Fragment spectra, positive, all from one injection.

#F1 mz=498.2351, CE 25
strong (>30%): 298.119 [C16H16N3O3+] 373.151 [C18H21N4O5+]
weak (<5%): 374.154
Tentative composition C25H32N5O6+. Likely class: Carboxylic acids and derivatives. Confidence 0.53.

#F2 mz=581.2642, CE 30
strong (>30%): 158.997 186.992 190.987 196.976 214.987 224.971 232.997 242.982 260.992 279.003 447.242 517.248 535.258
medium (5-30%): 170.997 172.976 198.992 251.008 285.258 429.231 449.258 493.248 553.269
Losses from the precursor: CO to 553.269, CH2O2 to 535.258, CH2O2 + H2O to 517.248.

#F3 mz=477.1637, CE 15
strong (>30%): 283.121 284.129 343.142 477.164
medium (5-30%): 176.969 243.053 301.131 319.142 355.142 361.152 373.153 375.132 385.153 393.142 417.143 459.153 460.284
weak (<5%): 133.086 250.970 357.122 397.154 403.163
Losses from the precursor: H2O to 459.153, C2H4O2 to 417.143, C6H8O6 to 301.131. Ranked ion formulas (unconfirmed): C19H30N2O10P+, score 0.70; C24H26N2NaO7+, score 0.26. Top candidate: [M+H]+ of C19H29N2O10P. If C19H30N2O10P+: fragment formulas: 459.153 C19H28N2O9P+, 417.143 C17H26N2O8P+, 403.163 C17H28N2O7P+, 397.154 C18H26N2O6P+, 393.142 C15H26N2O8P+, 385.153 C17H26N2O6P+, 375.132 C15H24N2O7P+, 373.153 C16H26N2O6P+, 361.152 C15H26N2O6P+, 357.122 C15H22N2O6P+, 355.142 C16H24N2O5P+, 343.142 C15H24N2O5P+, 319.142 C13H24N2O5P+, 301.131 C13H22N2O4P+, 284.129 C17H18NO3+, 283.121 C13H20N2O3P+, 250.970 C5H4N2O8P+, 243.053 C9H12N2O4P+, 176.969 C3H2N2O5P+, 133.086 C6H13O3+.

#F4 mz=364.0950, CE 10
strong (>30%): 364.095 [C18H19ClNO5+ (precursor)]
weak (<5%): 260.047 [C14H11ClNO2+] 288.078 [C16H15ClNO2+ loss of C2H4O3] 305.172 318.052 [C16H13ClNO4+ loss of C2H6O] 341.164 346.208 359.100
[M+H]+ of C18H18ClNO5; best candidate, uncertain: CCOC(=O)c1c(-c2ccccc2Cl)cc(C)nc1COCC(=O)O. This scan alone may not settle the call. Confidence 0.59.
Structure candidates for C18H18ClNO5 [M+H]+, most likely first: CCOC(=O)c1c(-c2ccccc2Cl)cc(C)nc1COCC(=O)O (59%) | something else (41%)

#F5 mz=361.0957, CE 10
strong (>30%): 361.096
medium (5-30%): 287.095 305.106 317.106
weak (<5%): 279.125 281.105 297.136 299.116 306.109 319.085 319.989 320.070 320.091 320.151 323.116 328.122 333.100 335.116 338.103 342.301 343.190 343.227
Losses from the precursor: CO to 333.100, CO2 to 317.106, C2H2O3 to 287.095. Ranked ion formulas (unconfirmed): C15H21O8S+, score 0.15.

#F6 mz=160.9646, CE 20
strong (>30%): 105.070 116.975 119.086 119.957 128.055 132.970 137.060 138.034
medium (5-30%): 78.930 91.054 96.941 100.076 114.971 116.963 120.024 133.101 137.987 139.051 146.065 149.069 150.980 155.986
Losses from the precursor: CO to 132.970, CO2 to 116.975.

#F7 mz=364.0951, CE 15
strong (>30%): 364.095 [C18H19ClNO5+ (precursor)]
medium (5-30%): 260.047 [C14H11ClNO2+] 288.079 [C16H15ClNO2+ loss of C2H4O3] 318.053 [C16H13ClNO4+ loss of C2H6O]
weak (<5%): 305.173 341.164 346.207
[M+H]+ of C18H18ClNO5; best candidate, uncertain: CCOC(=O)c1c(-c2ccccc2Cl)cc(C)nc1COCC(=O)O. Likely class: Benzene and substituted derivatives. Confidence 0.55.
Structure candidates for C18H18ClNO5 [M+H]+, most likely first: CCOC(=O)c1c(-c2ccccc2Cl)cc(C)nc1COCC(=O)O (55%) | something else (45%)

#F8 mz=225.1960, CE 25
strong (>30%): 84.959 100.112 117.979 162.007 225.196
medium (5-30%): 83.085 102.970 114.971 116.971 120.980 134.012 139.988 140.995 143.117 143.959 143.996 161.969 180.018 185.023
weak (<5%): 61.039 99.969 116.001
The ion is C13H25N2O+. Much of the strong signal is not assigned to this ion.

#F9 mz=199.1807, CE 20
strong (>30%): 74.097 [C4H12N+] 100.076 [C5H10NO+ loss of C6H13N] 116.962 134.973 199.181 [C11H23N2O+ (precursor)]
medium (5-30%): 114.972 157.988
Ion C11H23N2O+, likely [M+H]+ of C11H22N2O; structure open. Likely class: Organic carbonic acids and derivatives. Confidence 0.81.
Structure candidates for C11H22N2O [M+H]+, most likely first: 3-cyclohexyl-1,1-diethylurea, CCN(CC)C(=O)NC1CCCCC1 (15%) | something else (85%)

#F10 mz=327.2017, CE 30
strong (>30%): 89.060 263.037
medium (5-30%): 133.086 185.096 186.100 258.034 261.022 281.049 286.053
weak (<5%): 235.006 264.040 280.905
The ion is C14H31O8+. Much of the strong signal is not assigned to this ion.

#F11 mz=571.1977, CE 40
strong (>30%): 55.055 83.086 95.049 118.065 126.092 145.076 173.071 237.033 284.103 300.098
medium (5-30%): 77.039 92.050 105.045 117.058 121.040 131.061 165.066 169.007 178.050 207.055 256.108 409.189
Low-mass fragments fit 145.076 C9H9N2+, 131.061 C8H7N2+, 126.092 C7H12NO+, 118.065 C8H8N+, 105.045 C6H5N2+, 95.049 C6H7O+, 92.050 C6H6N+, 83.086 C6H11+, 77.039 C6H5+, 55.055 C4H7+. Ranked ion formulas (unconfirmed): C26H31N6O7S+, score 0.22.

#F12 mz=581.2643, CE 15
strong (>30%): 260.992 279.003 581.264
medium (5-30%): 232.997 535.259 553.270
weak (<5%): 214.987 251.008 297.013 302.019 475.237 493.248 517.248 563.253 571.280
Losses from the precursor: CO to 553.270, CH2O2 to 535.259. Ranked ion formulas (unconfirmed): C27H41N4O8S+, score 0.25.

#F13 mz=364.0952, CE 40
strong (>30%): 260.047 [C14H11ClNO2+]
medium (5-30%): 232.053 [C13H11ClNO+]
weak (<5%): 196.076 [C13H10NO+] 234.068 [C13H13ClNO+]
[M+H]+ of C18H18ClNO5; best candidate, uncertain: CCOC(=O)c1c(-c2ccccc2Cl)cc(C)nc1COCC(=O)O. Confidence 0.62.
Structure candidates for C18H18ClNO5 [M+H]+, most likely first: CCOC(=O)c1c(-c2ccccc2Cl)cc(C)nc1COCC(=O)O (62%) | something else (38%)

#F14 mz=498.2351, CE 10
strong (>30%): 373.151 [C18H21N4O5+] 498.235 [C25H32N5O6+ (precursor)]
medium (5-30%): 298.119 [C16H16N3O3+] 423.203 [C23H27N4O4+ loss of C2H5NO2]
weak (<5%): 374.154
Tentative composition C25H32N5O6+. Confidence 0.53.

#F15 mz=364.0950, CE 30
strong (>30%): 260.047 [C14H11ClNO2+]
medium (5-30%): 318.053 [C16H13ClNO4+ loss of C2H6O]
weak (<5%): 288.079 [C16H15ClNO2+ loss of C2H4O3] 364.095 [C18H19ClNO5+ (precursor)]
[M+H]+ of C18H18ClNO5; best candidate, uncertain: CCOC(=O)c1c(-c2ccccc2Cl)cc(C)nc1COCC(=O)O. Likely class: Benzene and substituted derivatives. Confidence 0.54.
Structure candidates for C18H18ClNO5 [M+H]+, most likely first: CCOC(=O)c1c(-c2ccccc2Cl)cc(C)nc1COCC(=O)O (54%) | something else (46%)

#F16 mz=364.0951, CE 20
strong (>30%): 260.048 [C14H11ClNO2+] 288.079 [C16H15ClNO2+ loss of C2H4O3] 364.095 [C18H19ClNO5+ (precursor)]
medium (5-30%): 318.053 [C16H13ClNO4+ loss of C2H6O]
[M+H]+ of C18H18ClNO5; best candidate, uncertain: CCOC(=O)c1c(-c2ccccc2Cl)cc(C)nc1COCC(=O)O. Likely class: Benzene and substituted derivatives. Confidence 0.55.
Structure candidates for C18H18ClNO5 [M+H]+, most likely first: CCOC(=O)c1c(-c2ccccc2Cl)cc(C)nc1COCC(=O)O (55%) | something else (45%)

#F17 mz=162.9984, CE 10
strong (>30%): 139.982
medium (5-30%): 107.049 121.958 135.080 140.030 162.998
Reads as inorganic or metal-containing ion. Confidence 0.80.

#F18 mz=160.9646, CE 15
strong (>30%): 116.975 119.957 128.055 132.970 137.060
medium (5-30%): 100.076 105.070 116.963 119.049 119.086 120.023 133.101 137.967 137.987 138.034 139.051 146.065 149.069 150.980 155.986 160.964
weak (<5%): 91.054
Losses from the precursor: CO to 132.970, CO2 to 116.975.

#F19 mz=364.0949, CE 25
strong (>30%): 260.047 [C14H11ClNO2+]
medium (5-30%): 288.079 [C16H15ClNO2+ loss of C2H4O3] 318.053 [C16H13ClNO4+ loss of C2H6O] 364.095 [C18H19ClNO5+ (precursor)]
[M+H]+ of C18H18ClNO5; best candidate, uncertain: CCOC(=O)c1c(-c2ccccc2Cl)cc(C)nc1COCC(=O)O. Likely class: Benzene and substituted derivatives. Confidence 0.55.
Structure candidates for C18H18ClNO5 [M+H]+, most likely first: CCOC(=O)c1c(-c2ccccc2Cl)cc(C)nc1COCC(=O)O (55%) | something else (45%)

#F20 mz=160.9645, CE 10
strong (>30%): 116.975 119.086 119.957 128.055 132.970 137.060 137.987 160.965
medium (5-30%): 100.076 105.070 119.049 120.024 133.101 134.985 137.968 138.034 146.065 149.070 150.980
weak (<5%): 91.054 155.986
Losses from the precursor: CO to 132.970, CO2 to 116.975.

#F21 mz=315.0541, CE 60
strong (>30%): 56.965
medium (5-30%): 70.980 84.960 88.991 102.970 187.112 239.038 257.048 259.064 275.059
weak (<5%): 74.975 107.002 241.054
Probably not a sample metabolite as such: calcium adduct ion, CaC15H15O5+. Confidence 0.53.

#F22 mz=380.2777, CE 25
strong (>30%): 380.278 [C20H39NNaO4+ (precursor)]
weak (<5%): 206.064 250.178 [C13H25NNaO2+]
Tentative composition C20H39NNaO4+. This scan alone may not settle the call. Confidence 0.87.

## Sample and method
Species named by the depositors: Homo sapiens
Project: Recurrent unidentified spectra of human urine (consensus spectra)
